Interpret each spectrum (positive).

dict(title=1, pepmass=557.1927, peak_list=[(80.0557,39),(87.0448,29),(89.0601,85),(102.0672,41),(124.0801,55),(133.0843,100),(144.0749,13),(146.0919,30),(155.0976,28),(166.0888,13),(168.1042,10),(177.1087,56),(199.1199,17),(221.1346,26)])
Fragments with one fitting formula: 144.0749 C5H10N3O2+, 89.0601 C4H9O2+, 87.0448 C4H7O2+. Eluted at 4.4 min.

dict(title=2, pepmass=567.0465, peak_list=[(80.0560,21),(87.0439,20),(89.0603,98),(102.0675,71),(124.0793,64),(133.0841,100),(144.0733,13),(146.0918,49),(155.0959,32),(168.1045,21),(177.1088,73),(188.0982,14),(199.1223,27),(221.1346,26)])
Fragments with one fitting formula: 89.0603 C4H9O2+, 87.0439 C4H7O2+. Eluted at 4.4 min.

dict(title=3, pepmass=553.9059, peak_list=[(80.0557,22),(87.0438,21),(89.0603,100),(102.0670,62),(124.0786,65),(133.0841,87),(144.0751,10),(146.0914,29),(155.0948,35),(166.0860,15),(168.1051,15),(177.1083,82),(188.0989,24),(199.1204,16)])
Fragments with one fitting formula: 144.0751 C5H10N3O2+, 89.0603 C4H9O2+, 87.0438 C4H7O2+. Eluted at 4.4 min.

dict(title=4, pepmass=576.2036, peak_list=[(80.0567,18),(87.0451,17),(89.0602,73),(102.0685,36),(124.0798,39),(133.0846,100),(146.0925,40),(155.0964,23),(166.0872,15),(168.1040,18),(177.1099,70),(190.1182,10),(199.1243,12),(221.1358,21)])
Fragments with one fitting formula: 89.0602 C4H9O2+, 87.0451 C4H7O2+. Eluted at 4.4 min.

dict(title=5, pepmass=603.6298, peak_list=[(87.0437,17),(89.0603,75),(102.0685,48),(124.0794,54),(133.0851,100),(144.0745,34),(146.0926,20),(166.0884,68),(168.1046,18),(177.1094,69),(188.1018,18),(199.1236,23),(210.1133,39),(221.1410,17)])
Fragments with one fitting formula: 89.0603 C4H9O2+, 87.0437 C4H7O2+. Eluted at 4.4 min.

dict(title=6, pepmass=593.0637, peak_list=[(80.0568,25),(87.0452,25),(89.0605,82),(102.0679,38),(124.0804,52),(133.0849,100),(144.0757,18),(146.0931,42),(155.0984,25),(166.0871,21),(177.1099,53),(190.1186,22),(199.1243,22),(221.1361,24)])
Fragments with one fitting formula: 89.0605 C4H9O2+, 87.0452 C4H7O2+. Eluted at 4.4 min.

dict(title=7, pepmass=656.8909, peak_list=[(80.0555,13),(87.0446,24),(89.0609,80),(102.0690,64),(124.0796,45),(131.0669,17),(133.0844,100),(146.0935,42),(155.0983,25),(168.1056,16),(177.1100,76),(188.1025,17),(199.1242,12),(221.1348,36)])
Fragments with one fitting formula: 89.0609 C4H9O2+, 87.0446 C4H7O2+. Eluted at 4.4 min.

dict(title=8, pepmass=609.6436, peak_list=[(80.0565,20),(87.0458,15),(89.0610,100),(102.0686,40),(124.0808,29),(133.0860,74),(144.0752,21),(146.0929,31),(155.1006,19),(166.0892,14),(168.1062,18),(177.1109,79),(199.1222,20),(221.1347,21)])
Fragments with one fitting formula: 144.0752 C5H10N3O2+, 89.0610 C4H9O2+. Eluted at 4.4 min.

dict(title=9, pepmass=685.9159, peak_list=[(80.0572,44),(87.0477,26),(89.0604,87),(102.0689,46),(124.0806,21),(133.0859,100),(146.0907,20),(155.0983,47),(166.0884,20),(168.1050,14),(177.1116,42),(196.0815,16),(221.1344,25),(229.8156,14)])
Fragments with one fitting formula: 146.0907 C5H12N3O2+, 89.0604 C4H9O2+. Eluted at 4.4 min.

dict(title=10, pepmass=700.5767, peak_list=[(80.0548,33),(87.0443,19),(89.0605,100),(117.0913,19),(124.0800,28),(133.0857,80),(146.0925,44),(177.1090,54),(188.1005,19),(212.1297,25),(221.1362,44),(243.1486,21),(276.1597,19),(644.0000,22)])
Fragments with one fitting formula: 89.0605 C4H9O2+, 87.0443 C4H7O2+. Eluted at 4.4 min.

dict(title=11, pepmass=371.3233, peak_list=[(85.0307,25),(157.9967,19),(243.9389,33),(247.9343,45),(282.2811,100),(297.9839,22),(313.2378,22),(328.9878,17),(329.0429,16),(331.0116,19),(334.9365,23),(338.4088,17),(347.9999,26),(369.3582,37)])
Ion formula probably C21H43N2O3+. This scan alone may not settle the call. Some main peaks are unassigned, so the spectrum may be mixed. Eluted at 5.7 min.

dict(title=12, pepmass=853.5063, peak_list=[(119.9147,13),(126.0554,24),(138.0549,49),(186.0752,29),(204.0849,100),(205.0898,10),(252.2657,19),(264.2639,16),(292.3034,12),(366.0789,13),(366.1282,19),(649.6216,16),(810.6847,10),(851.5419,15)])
Ion formula probably C45H74NO14+. What was isolated is the M+1 isotope of that ion. Estimated probability 0.68. Eluted at 6.9 min.

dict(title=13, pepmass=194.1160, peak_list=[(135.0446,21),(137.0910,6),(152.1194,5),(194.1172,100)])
Ion formula probably C11H16NO2+. Estimated probability 0.86. Eluted at 8.0 min.
Peak formulas, by exact mass: 135.0446 C8H7O2+ (C3H9N lost) | 194.1172 C11H16NO2+ (precursor)

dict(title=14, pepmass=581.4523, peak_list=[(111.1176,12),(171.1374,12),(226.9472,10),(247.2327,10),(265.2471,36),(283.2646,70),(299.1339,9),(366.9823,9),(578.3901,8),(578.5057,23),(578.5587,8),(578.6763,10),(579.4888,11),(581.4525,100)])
Ion formula probably C38H61O4+. This scan alone may not settle the call. Eluted at 9.4 min.

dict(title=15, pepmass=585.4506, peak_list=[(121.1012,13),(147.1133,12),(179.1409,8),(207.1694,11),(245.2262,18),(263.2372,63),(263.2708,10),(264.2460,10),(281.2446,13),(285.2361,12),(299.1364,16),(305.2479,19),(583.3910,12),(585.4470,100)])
Ion formula probably C37H61O5+. Estimated probability 0.54. Eluted at 9.5 min.
Peak formulas, by exact mass: 121.1012 C9H13+ | 179.1409 C12H19O+ | 245.2262 C18H29+ | 263.2372 C18H31O+ | 263.2708 C19H35+ | 281.2446 C18H33O2+ | 305.2479 C20H33O2+ | 585.4470 C37H61O5+ (precursor)

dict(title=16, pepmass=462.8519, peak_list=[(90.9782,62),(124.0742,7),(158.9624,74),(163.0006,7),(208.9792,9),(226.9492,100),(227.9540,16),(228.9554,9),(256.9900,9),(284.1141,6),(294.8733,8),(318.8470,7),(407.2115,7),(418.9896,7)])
Likely inorganic or metal-containing ion. Estimated probability 0.80. Eluted at 10.5 min.

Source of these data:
Sample origin: Homo sapiens
Instrument: impact
Time: day 12
Material: feces
Clinical group: healthy
Extract: ethanol-water (9:1)
Method: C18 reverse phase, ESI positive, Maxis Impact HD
Dataset: Malawi Legume Study
Keywords: Stool, metabolomics
